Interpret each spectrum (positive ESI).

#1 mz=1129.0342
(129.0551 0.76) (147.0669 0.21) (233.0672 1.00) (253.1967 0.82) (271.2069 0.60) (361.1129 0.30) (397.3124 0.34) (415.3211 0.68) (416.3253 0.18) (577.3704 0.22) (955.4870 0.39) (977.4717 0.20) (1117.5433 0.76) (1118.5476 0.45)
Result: No confident formula. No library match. Retention time: 4.8 min.

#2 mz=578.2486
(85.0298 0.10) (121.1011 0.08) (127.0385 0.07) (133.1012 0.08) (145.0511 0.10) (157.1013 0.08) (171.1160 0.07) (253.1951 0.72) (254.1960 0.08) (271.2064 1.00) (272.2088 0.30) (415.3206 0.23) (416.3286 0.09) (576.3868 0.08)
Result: Fragments with one fitting formula: 85.0298 C4H5O2+. No confident formula. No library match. Retention time: 4.8 min.

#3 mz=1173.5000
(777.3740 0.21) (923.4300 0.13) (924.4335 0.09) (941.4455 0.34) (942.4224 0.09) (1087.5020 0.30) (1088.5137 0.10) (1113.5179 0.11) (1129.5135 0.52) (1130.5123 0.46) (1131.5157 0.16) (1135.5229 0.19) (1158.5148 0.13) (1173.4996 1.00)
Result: Neutral losses: CO2 to 1129.5135, C3H2O3 to 1087.5020. No confident formula. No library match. Retention time: 4.8 min.

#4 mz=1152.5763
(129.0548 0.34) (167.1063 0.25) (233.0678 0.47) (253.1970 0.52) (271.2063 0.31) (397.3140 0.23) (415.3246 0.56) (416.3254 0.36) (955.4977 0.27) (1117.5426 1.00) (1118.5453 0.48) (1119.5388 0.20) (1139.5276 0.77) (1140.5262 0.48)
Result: Tentative composition C54H90NO25+. Confidence 0.84. Retention time: 4.8 min.
Peak formulas, by exact mass: m/z 1117.5426 C54H85O24+ (H2O + NH3 lost) | m/z 415.3246 C27H43O3+ | m/z 397.3140 C27H41O2+ | m/z 271.2063 C19H27O+ | m/z 253.1970 C19H25+ | m/z 233.0678 C9H13O7+ | m/z 167.1063 C10H15O2+ | m/z 129.0548 C6H9O3+

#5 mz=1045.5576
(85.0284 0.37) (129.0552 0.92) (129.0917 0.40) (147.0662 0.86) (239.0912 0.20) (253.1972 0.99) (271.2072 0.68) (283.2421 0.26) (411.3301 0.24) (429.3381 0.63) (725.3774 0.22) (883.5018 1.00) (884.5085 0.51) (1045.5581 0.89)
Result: Tentatively Methylprotodioscin, COC1(CCC(C)COC2OC(CO)C(O)C(O)C2O)OC2CC3C4CC=C5CC(OC6OC(CO)C(OC7OC(C)C(O)C(O)C7O)C(O)C6OC6OC(C)C(O)C(O)C6O)CCC5(C)C4CCC3(C)C2C1C or a related isomer (C52H86O22, [M+H-H2O]+). Likely class: Steroids and steroid derivatives. Confidence 0.52. Retention time: 4.9 min.
Peak formulas, by exact mass: m/z 1045.5581 C52H85O21+ precursor | m/z 429.3381 C28H45O3+ | m/z 411.3301 C28H43O2+ | m/z 283.2421 C21H31+ | m/z 271.2072 C19H27O+ | m/z 253.1972 C19H25+ | m/z 239.0912 C12H15O5+ | m/z 147.0662 C6H11O4+ | m/z 129.0917 C7H13O2+ | m/z 129.0552 C6H9O3+ | m/z 85.0284 C4H5O2+
Candidates for C52H86O22 [M+H-H2O]+, with the chance of each: CC(CCCC1(O)OC2CC3C4CC=C5CC(OC6OC(CO)C(OC7OC(C)C(O)C(O)C7O)C(O)C6OC6OC(C)C(O)C(O)C6O)CCC5(C)C4CCC3(C)C2C1C)COC1OC(CO)C(O)C(O)C1O, p=7% | Methylprotodioscin, COC1(CCC(C)COC2OC(CO)C(O)C(O)C2O)OC2CC3C4CC=C5CC(OC6OC(CO)C(OC7OC(C)C(O)C(O)C7O)C(O)C6OC6OC(C)C(O)C(O)C6O)CCC5(C)C4CCC3(C)C2C1C, p=6% | something else, p=87%

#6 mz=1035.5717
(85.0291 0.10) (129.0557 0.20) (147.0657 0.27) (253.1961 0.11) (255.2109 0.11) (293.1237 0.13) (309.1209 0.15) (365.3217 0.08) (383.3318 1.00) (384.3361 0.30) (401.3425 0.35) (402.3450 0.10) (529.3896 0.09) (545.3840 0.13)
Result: Tentative composition C51H87O21+. Confidence 0.78. Retention time: 4.9 min.
Peak formulas, by exact mass: m/z 401.3425 C27H45O2+ | m/z 383.3318 C27H43O+ | m/z 365.3217 C27H41+ | m/z 309.1209 C12H21O9+ | m/z 293.1237 C12H21O8+ | m/z 255.2109 C19H27+ | m/z 253.1961 C19H25+ | m/z 147.0657 C6H11O4+ | m/z 129.0557 C6H9O3+ | m/z 85.0291 C4H5O2+

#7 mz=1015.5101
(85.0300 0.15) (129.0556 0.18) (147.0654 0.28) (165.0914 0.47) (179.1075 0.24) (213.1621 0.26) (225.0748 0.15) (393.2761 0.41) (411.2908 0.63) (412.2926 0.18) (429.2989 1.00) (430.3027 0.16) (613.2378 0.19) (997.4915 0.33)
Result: Tentative composition C50H79O21+. Confidence 0.59. Retention time: 4.9 min.
Peak formulas, by exact mass: m/z 613.2378 C25H41O17+ | m/z 429.2989 C27H41O4+ | m/z 411.2908 C27H39O3+ | m/z 225.0748 C11H13O5+ | m/z 179.1075 C11H15O2+ | m/z 165.0914 C10H13O2+ | m/z 147.0654 C6H11O4+ | m/z 129.0556 C6H9O3+ | m/z 85.0300 C4H5O2+
Candidates for C50H78O21 [M+H]+, with the chance of each: CC(C(=O)CCC(C)CO)=C1C(=O)CC2C3CC=C4CC(OC5OC(COC6OCC(O)C(O)C6O)C(O)C(OC6OC(C)C(O)C(O)C6O)C5OC5OC(C)C(O)C(O)C5O)CCC4(C)C3CCC12C (in silico), p=5% | CC(C(=O)CCC(C)CO)=C1C(=O)CC2C3CC=C4CC(OC5OC(CO)C(OC6OCC(O)C(O)C6O)C(OC6OC(C)C(O)C(O)C6O)C5OC5OC(C)C(O)C(O)C5O)CCC4(C)C3CCC12C (in silico), p=3% | CC(C(=O)CCC(C)CO)=C1C(=O)CC2C3CCC4=CC(OC5OC(COC6OCC(O)C(O)C6O)C(O)C(OC6OC(C)C(O)C(O)C6O)C5OC5OC(C)C(O)C(O)C5O)CCC4(C)C3CCC12C (in silico), p=3% | something else, p=89%

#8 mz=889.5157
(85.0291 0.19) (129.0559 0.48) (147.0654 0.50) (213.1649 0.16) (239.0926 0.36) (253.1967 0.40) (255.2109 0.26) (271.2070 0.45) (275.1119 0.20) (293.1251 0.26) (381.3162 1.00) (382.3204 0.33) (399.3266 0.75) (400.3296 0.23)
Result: Likely formula C45H76O17 ([M+H]+, ion C45H77O17+). Confidence 0.90. Retention time: 5.0 min.
Peak formulas, by exact mass: m/z 399.3266 C27H43O2+ | m/z 381.3162 C27H41O+ | m/z 293.1251 C12H21O8+ | m/z 275.1119 C12H19O7+ | m/z 271.2070 C19H27O+ | m/z 255.2109 C19H27+ | m/z 253.1967 C19H25+ | m/z 239.0926 C12H15O5+ | m/z 213.1649 C16H21+ | m/z 147.0654 C6H11O4+ | m/z 129.0559 C6H9O3+ | m/z 85.0291 C4H5O2+

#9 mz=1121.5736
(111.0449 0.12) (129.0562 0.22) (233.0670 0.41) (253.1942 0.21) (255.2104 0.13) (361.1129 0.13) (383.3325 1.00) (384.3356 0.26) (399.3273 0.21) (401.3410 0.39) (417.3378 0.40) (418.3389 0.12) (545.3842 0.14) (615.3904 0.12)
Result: Tentative composition C54H89O24+. Confidence 0.81. Retention time: 5.0 min.
Peak formulas, by exact mass: m/z 417.3378 C27H45O3+ | m/z 401.3410 C27H45O2+ | m/z 399.3273 C27H43O2+ | m/z 383.3325 C27H43O+ | m/z 255.2104 C19H27+ | m/z 253.1942 C19H25+ | m/z 233.0670 C9H13O7+ | m/z 129.0562 C6H9O3+ | m/z 111.0449 C6H7O2+

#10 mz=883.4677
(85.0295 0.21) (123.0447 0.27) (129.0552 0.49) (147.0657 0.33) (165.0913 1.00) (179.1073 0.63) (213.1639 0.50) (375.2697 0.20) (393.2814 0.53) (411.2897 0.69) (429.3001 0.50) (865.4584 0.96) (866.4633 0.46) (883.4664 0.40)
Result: Tentative composition C45H71O17+. Confidence 0.54. Retention time: 5.0 min.
Peak formulas, by exact mass: m/z 883.4664 C45H71O17+ precursor | m/z 865.4584 C45H69O16+ (H2O lost) | m/z 429.3001 C27H41O4+ | m/z 411.2897 C27H39O3+ | m/z 393.2814 C27H37O2+ | m/z 375.2697 C27H35O+ | m/z 213.1639 C16H21+ | m/z 179.1073 C11H15O2+ | m/z 165.0913 C10H13O2+ | m/z 147.0657 C6H11O4+ | m/z 129.0552 C6H9O3+ | m/z 85.0295 C4H5O2+

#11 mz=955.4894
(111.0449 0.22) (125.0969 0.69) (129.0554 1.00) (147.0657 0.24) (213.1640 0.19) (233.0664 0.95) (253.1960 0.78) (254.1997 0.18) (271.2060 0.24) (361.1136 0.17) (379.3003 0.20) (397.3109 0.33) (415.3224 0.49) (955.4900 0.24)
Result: Likely formula C48H74O19 ([M+H]+, ion C48H75O19+). Confidence 0.75. Retention time: 5.0 min.
Peak formulas, by exact mass: m/z 955.4900 C48H75O19+ precursor | m/z 415.3224 C27H43O3+ | m/z 397.3109 C27H41O2+ | m/z 379.3003 C27H39O+ | m/z 361.1136 C15H21O10+ | m/z 271.2060 C19H27O+ | m/z 253.1960 C19H25+ | m/z 233.0664 C9H13O7+ | m/z 213.1640 C16H21+ | m/z 147.0657 C6H11O4+ | m/z 129.0554 C6H9O3+ | m/z 125.0969 C8H13O+ | m/z 111.0449 C6H7O2+

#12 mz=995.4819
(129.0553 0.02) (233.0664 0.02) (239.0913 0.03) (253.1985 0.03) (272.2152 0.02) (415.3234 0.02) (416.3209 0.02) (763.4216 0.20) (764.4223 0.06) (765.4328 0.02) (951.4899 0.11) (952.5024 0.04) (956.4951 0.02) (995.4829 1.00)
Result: Tentative composition C48H76NaO20+. Confidence 0.56. Retention time: 5.0 min.
Peak formulas, by exact mass: m/z 995.4829 C48H76NaO20+ precursor | m/z 951.4899 C47H76NaO18+ (CO2 lost) | m/z 253.1985 C19H25+ | m/z 129.0553 C6H9O3+

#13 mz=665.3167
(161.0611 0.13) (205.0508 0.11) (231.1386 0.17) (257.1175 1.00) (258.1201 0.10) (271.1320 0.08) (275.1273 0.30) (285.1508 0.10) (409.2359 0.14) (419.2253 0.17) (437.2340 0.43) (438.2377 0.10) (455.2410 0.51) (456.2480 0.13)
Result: Tentative composition C34H49O13+. Confidence 0.54. Retention time: 5.3 min.
Peak formulas, by exact mass: m/z 455.2410 C27H35O6+ | m/z 437.2340 C27H33O5+ | m/z 409.2359 C26H33O4+ | m/z 285.1508 C18H21O3+ | m/z 275.1273 C16H19O4+ | m/z 271.1320 C17H19O3+ | m/z 257.1175 C16H17O3+ | m/z 231.1386 C15H19O2+ | m/z 205.0508 C11H9O4+ | m/z 161.0611 C10H9O2+

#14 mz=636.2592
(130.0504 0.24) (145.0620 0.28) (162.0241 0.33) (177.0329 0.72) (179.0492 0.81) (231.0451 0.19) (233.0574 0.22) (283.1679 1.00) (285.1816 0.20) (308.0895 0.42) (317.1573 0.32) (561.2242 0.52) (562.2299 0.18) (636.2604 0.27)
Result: Tentative composition C30H42N3O10S+. Likely class: Carboxylic acids and derivatives. Confidence 0.69. Retention time: 5.3 min.
Peak formulas, by exact mass: m/z 636.2604 C30H42N3O10S+ precursor | m/z 561.2242 C28H37N2O8S+ (C2H5NO2 lost) | m/z 285.1816 C14H25N2O4+ | m/z 233.0574 C11H9N2O4+ | m/z 162.0241 C5H8NO3S+ | m/z 145.0620 C5H9N2O3+ | m/z 130.0504 C5H8NO3+

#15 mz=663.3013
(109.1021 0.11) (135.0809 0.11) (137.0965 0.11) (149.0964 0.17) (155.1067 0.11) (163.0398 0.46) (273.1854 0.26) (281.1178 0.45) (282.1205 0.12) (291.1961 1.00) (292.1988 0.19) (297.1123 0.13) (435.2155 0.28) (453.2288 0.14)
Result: Fragments with one fitting formula: 109.1021 C8H13+. No confident formula. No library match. Retention time: 5.7 min.

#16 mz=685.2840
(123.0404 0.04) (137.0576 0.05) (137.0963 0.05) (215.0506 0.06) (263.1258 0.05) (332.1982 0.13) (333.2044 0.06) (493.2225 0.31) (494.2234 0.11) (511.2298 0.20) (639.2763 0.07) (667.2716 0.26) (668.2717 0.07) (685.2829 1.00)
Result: Neutral losses: H2O to 667.2716, CH2O2 to 639.2763. Tentative formulas, best first: C35H42FN2O11+ (score 0.66, explains 100%); C31H45N2O15+ (score 0.20, explains 95%). The first would be C35H41FN2O11 as [M+H]+. Under C35H42FN2O11+: peaks explained: 667.2716 C35H40FN2O10+, 639.2763 C34H40FN2O9+, 137.0963 C9H13O+, 137.0576 C3H9N2O4+. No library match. Retention time: 5.8 min.

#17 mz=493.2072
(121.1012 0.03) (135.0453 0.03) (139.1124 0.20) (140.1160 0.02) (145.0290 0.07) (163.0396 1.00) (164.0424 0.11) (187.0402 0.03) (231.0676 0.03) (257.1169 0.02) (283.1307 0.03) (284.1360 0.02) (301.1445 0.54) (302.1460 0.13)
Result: Tentative formulas, best first: C26H29N4O6+ (score 0.29, explains 95%). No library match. Retention time: 5.9 min.

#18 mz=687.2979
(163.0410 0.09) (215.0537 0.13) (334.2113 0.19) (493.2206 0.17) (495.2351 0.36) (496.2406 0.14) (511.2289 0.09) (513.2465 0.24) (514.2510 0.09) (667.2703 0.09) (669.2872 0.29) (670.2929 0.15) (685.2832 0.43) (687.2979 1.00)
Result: Neutral losses: H2O to 669.2872. Tentative formulas, best first: C31H47N2O15+ (score 0.39, explains 100%). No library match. Retention time: 6.0 min.

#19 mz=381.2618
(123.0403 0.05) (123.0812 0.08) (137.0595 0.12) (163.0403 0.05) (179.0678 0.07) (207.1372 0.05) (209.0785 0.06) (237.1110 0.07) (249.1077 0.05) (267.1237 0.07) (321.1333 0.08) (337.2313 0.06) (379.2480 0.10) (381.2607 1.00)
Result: Likely formula C20H38O5 ([M+Na]+, ion C20H38NaO5+). Another ion of the same compound would help confirm this. Confidence 0.77. Retention time: 6.0 min.
Peak formulas, by exact mass: m/z 381.2607 C20H38NaO5+ precursor | m/z 267.1237 C12H20NaO5+ | m/z 209.0785 C9H14NaO4+ | m/z 179.0678 C8H12NaO3+ | m/z 123.0812 C8H11O+

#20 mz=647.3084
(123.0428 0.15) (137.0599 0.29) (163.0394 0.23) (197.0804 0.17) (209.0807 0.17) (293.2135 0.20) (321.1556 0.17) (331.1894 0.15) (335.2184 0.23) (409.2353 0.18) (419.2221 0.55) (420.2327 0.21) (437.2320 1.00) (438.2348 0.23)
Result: Tentative composition C34H47O12+. Confidence 0.55. Retention time: 6.3 min.
Peak formulas, by exact mass: m/z 437.2320 C27H33O5+ | m/z 419.2221 C27H31O4+ | m/z 409.2353 C26H33O4+ | m/z 331.1894 C20H27O4+ | m/z 321.1556 C14H25O8+ | m/z 293.2135 C18H29O3+ | m/z 209.0807 C11H13O4+ | m/z 197.0804 C10H13O4+ | m/z 163.0394 C9H7O3+ | m/z 137.0599 C8H9O2+

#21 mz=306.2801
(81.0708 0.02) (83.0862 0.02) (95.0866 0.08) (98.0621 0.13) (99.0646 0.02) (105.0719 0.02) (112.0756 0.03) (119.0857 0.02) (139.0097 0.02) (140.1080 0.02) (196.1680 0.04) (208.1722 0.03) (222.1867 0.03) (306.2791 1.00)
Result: Likely formula C20H35NO ([M+H]+, ion C20H36NO+). Confidence 0.88. Retention time: 6.5 min.
Peak formulas, by exact mass: m/z 306.2791 C20H36NO+ precursor | m/z 222.1867 C14H24NO+ (C6H12 lost) | m/z 208.1722 C13H22NO+ (C7H14 lost) | m/z 140.1080 C8H14NO+ | m/z 119.0857 C9H11+ | m/z 112.0756 C6H10NO+ | m/z 105.0719 C8H9+ | m/z 98.0621 C5H8NO+ | m/z 95.0866 C7H11+ | m/z 83.0862 C6H11+ | m/z 81.0708 C6H9+

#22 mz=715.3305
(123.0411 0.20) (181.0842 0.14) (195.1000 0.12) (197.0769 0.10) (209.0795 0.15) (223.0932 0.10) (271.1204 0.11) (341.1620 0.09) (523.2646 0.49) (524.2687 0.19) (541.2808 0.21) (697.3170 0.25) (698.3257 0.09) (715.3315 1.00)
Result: Neutral losses: H2O to 697.3170. No confident formula. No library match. Retention time: 6.9 min.

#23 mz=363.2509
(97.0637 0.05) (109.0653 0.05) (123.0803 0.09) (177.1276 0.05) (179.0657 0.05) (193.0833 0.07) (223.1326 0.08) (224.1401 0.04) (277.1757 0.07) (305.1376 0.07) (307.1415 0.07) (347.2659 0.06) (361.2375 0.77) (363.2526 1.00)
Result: Tentative formulas, best first: C17H35N2O6+ (score 0.41, explains 73%). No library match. Retention time: 7.2 min.

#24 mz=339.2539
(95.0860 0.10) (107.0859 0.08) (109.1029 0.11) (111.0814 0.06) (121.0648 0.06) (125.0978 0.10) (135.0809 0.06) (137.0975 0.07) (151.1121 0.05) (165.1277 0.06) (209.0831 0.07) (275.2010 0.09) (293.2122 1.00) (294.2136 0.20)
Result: Tentatively the lipid FA 18:3;O2 ethyl ester (C20H34O4, [M+H]+). Confidence 0.60. Retention time: 7.8 min.
Peak formulas, by exact mass: m/z 293.2122 C18H29O3+ (C2H6O lost) | m/z 275.2010 C18H27O2+ (C2H8O2 lost) | m/z 165.1277 C11H17O+ | m/z 151.1121 C10H15O+ | m/z 137.0975 C9H13O+ | m/z 135.0809 C9H11O+ | m/z 125.0978 C8H13O+ | m/z 121.0648 C8H9O+ | m/z 111.0814 C7H11O+ | m/z 109.1029 C8H13+ | m/z 107.0859 C8H11+ | m/z 95.0860 C7H11+

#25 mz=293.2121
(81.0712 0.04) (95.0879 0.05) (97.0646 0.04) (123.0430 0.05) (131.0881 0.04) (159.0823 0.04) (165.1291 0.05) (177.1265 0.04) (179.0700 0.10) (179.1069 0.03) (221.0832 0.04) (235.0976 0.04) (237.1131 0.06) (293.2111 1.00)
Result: Tentative composition C18H29O3+. Confidence 0.66. Retention time: 7.8 min.
Peak formulas, by exact mass: m/z 293.2111 C18H29O3+ precursor | m/z 179.1069 C11H15O2+ | m/z 179.0700 C10H11O3+ | m/z 165.1291 C11H17O+ | m/z 159.0823 C11H11O+ | m/z 97.0646 C6H9O+ | m/z 81.0712 C6H9+

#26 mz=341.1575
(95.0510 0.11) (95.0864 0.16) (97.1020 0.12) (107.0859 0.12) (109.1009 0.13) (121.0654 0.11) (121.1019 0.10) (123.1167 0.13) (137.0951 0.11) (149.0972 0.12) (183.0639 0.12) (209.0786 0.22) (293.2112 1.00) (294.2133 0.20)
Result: Tentative composition C15H26NaO7+. This spectrum alone may not be enough to confirm it. Confidence 0.69. Retention time: 8.0 min.
Peak formulas, by exact mass: m/z 209.0786 C9H14NaO4+ | m/z 183.0639 C7H12NaO4+ | m/z 149.0972 C10H13O+ | m/z 137.0951 C7H14NaO+ | m/z 121.1019 C9H13+ | m/z 121.0654 C8H9O+ | m/z 107.0859 C8H11+ | m/z 97.1020 C7H13+ | m/z 95.0864 C7H11+ | m/z 95.0510 C6H7O+

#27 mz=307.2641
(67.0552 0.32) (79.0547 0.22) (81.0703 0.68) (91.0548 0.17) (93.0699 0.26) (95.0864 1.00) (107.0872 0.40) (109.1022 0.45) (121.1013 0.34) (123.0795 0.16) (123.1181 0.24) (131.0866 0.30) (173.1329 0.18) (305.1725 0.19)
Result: Likely formula C20H34O2 ([M+H]+, ion C20H35O2+). Likely class: Fatty Acyls. Confidence 0.93. Retention time: 8.2 min.
Peak formulas, by exact mass: m/z 131.0866 C10H11+ | m/z 123.1181 C9H15+ | m/z 123.0795 C8H11O+ | m/z 121.1013 C9H13+ | m/z 109.1022 C8H13+ | m/z 107.0872 C8H11+ | m/z 95.0864 C7H11+ | m/z 93.0699 C7H9+ | m/z 91.0548 C7H7+ | m/z 81.0703 C6H9+ | m/z 79.0547 C6H7+ | m/z 67.0552 C5H7+

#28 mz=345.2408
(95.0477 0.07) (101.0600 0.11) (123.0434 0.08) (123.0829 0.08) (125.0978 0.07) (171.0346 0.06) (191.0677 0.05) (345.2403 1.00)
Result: Likely formula C20H34O3 ([M+Na]+, ion C20H34NaO3+). Another ion of the same compound would help confirm this. Confidence 0.73. Retention time: 8.2 min.
Peak formulas, by exact mass: m/z 345.2403 C20H34NaO3+ precursor | m/z 191.0677 C9H12NaO3+ | m/z 125.0978 C8H13O+ | m/z 101.0600 C5H9O2+ | m/z 95.0477 C4H8NaO+

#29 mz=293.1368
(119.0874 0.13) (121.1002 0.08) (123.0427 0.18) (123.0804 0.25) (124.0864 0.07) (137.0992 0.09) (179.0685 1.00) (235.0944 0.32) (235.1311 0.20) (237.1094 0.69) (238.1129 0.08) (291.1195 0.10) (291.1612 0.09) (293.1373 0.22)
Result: Tentative composition C14H22NaO5+. Another ion of the same compound would help confirm this. Confidence 0.88. Retention time: 10.8 min.
Peak formulas, by exact mass: m/z 293.1373 C14H22NaO5+ precursor | m/z 235.1311 C12H20NaO3+ (C2H2O2 lost) | m/z 235.0944 C11H16NaO4+ (C3H6O lost) | m/z 179.0685 C8H12NaO3+ | m/z 123.0804 C8H11O+ | m/z 119.0874 C9H11+

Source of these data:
Study organism: Homo sapiens
MS platform: maXis
Extract: ethanol
Method: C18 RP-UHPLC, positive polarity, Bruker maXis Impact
Material: eggplant
Study: CIAO C18-LC-MS/MS Positive Polarity
Keywords: fecal, plasma, food
Accession: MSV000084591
